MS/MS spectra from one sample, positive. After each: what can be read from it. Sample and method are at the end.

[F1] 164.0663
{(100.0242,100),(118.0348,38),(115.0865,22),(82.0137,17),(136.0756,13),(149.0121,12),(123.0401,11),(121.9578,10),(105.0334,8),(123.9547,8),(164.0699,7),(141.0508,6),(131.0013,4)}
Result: No confident formula. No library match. Eluted at 221 s.

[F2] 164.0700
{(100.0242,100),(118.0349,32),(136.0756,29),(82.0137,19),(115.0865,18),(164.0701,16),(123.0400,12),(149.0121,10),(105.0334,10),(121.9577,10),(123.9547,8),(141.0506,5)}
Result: The ion is C9H10NO2+. This ion alone may not settle the call. Much of the strong signal is not assigned to this ion. Eluted at 218 s.

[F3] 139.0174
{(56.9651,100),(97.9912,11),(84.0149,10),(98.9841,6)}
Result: Reads as calcium adduct ion (CaC4H7N2O+). Eluted at 230 s.

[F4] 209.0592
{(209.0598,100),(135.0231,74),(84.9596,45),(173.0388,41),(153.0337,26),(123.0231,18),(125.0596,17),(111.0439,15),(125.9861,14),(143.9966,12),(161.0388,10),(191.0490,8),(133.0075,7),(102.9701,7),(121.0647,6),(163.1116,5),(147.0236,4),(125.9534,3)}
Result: Neutral losses: H2O to 191.0490, 2 H2O to 173.0388. Fragments with one fitting formula: 121.0647 C8H9O+. No confident formula. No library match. Eluted at 230 s.

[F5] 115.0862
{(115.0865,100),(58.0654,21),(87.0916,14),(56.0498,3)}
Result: [M+H]+ of C5H10N2O; best candidate, uncertain: 1,3-Dimethyl-2-imidazolidinone, CN1CCN(C)C1=O. Eluted at 221 s.
Structure candidates for C5H10N2O [M+H]+, most likely first: 1,3-Dimethyl-2-imidazolidinone, CN1CCN(C)C1=O: 68% | 1-methylpiperazin-2-one, CN1CCNCC1=O: 7% | something else: 25%
Annotated peaks: 115.0865: precursor | 87.0916: C4H11N2+ (CO lost) | 58.0654: C3H8N+ (C2H3NO lost) | 56.0498: C3H6N+ (C2H5NO lost)

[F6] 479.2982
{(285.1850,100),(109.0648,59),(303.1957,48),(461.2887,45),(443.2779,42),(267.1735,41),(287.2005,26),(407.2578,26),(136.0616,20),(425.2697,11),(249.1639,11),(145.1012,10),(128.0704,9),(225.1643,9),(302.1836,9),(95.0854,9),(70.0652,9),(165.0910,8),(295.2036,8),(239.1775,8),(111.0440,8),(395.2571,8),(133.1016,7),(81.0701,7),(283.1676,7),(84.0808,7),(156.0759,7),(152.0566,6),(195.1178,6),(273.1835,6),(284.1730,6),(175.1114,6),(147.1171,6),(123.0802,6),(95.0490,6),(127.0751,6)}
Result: Ion C27H43O7+, likely [M+H]+ of C27H42O7; structure open. Likely class: Steroids and steroid derivatives. Eluted at 220 s.
Annotated peaks: 461.2887: C27H41O6+ (H2O lost) | 443.2779: C27H39O5+ (2 H2O lost) | 425.2697: C27H37O4+ (3 H2O lost) | 407.2578: C27H35O3+ (H8O4 lost) | 395.2571: C26H35O3+ (CH8O4 lost) | 303.1957: C19H27O3+ | 287.2005: C19H27O2+ | 285.1850: C19H25O2+ | 249.1639: C19H21+ | 225.1643: C17H21+ | 175.1114: C12H15O+ | 165.0910: C10H13O2+ | 147.1171: C11H15+ | 145.1012: C11H13+ | 133.1016: C10H13+ | 127.0751: C7H11O2+ | 123.0802: C8H11O+ | 111.0440: C6H7O2+ | 109.0648: C7H9O+ | 95.0854: C7H11+ | 95.0490: C6H7O+ | 81.0701: C6H9+

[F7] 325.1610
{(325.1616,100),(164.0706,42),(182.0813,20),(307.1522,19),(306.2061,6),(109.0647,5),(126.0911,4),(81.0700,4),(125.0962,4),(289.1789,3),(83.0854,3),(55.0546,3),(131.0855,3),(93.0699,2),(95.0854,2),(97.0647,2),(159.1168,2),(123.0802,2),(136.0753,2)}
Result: Best ion formula, uncertain: C15H26NaO6+. Eluted at 219 s.

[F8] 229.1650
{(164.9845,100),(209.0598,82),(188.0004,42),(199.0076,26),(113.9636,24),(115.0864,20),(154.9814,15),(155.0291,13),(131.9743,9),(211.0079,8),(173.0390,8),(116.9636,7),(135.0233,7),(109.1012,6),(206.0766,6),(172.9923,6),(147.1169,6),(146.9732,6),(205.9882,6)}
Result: The ion is C10H21N4O2+. This scan alone may not settle the call. Much of the strong signal is not assigned to this ion. Eluted at 228 s.

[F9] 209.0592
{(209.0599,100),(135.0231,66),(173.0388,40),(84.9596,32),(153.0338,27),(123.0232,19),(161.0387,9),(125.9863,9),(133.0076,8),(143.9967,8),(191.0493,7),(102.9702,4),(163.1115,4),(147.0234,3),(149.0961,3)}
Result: Best ion formula, uncertain: C14H9O2+. Possibly formed in the source. Eluted at 218 s.

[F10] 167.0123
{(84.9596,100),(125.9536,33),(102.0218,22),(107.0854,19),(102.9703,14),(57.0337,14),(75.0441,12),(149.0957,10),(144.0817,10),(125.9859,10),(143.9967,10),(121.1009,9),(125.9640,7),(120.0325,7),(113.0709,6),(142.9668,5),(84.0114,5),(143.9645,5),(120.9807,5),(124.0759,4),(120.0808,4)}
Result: Reads as calcium adduct ion (CaC5H7N2O2+). Eluted at 231 s.

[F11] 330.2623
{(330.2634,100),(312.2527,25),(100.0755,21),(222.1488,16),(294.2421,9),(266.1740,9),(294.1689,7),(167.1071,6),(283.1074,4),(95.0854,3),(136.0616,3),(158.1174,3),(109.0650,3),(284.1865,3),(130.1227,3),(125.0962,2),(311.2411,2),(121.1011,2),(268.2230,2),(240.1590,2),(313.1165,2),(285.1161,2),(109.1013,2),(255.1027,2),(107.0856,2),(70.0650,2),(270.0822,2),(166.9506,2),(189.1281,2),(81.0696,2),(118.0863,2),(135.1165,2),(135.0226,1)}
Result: Ion C18H36NO4+, likely [M+H]+ of C18H35NO4; structure open. Eluted at 221 s.
Annotated peaks: 330.2634: precursor | 312.2527: C18H34NO3+ (H2O lost) | 294.2421: C18H32NO2+ (2 H2O lost) | 167.1071: C10H15O2+ | 158.1174: C8H16NO2+ | 135.1165: C10H15+ | 130.1227: C7H16NO+ | 125.0962: C8H13O+ | 121.1011: C9H13+ | 118.0863: C5H12NO2+ | 109.1013: C8H13+ | 109.0650: C7H9O+ | 107.0856: C8H11+ | 100.0755: C5H10NO+ | 95.0854: C7H11+ | 81.0696: C6H9+ | 70.0650: C4H8N+

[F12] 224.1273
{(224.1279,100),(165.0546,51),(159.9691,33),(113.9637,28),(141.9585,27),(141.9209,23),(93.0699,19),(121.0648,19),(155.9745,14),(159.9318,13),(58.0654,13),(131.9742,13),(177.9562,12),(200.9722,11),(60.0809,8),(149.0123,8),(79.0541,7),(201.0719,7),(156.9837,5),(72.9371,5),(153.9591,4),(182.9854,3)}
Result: The ion is C12H18NO3+. This scan alone may not settle the call. Eluted at 219 s.

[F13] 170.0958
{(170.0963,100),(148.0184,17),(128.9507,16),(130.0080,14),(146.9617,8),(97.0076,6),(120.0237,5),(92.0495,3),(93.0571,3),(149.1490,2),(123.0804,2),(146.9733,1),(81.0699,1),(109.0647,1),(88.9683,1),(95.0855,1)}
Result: Best ion formula, uncertain: C12H12N+. Eluted at 224 s.

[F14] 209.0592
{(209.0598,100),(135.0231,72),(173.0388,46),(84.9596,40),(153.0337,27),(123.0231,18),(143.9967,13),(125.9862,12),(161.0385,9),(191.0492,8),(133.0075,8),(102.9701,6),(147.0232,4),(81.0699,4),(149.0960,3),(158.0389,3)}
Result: Neutral losses: H2O to 191.0492, 2 H2O to 173.0388. No confident formula. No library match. Eluted at 224 s.

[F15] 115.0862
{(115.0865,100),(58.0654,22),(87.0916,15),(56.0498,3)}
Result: [M+H]+ of C5H10N2O; best candidate, uncertain: 1,3-Dimethyl-2-imidazolidinone, CN1CCN(C)C1=O. Eluted at 227 s.
Structure candidates for C5H10N2O [M+H]+, most likely first: 1,3-Dimethyl-2-imidazolidinone, CN1CCN(C)C1=O: 68% | 1-methylpiperazin-2-one, CN1CCNCC1=O: 7% | something else: 25%
Annotated peaks: 115.0865: precursor | 87.0916: C4H11N2+ (CO lost) | 58.0654: C3H8N+ (C2H3NO lost) | 56.0498: C3H6N+ (C2H5NO lost)

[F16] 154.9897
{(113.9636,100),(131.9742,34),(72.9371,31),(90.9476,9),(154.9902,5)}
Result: Reads as inorganic or metal-containing ion. Eluted at 221 s.

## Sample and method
Species: Equus quagga boehmi
Mass spectrometer: Q Exactive
Sample: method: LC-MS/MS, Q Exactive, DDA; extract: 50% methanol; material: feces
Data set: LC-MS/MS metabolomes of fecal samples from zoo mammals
Tags: Feces
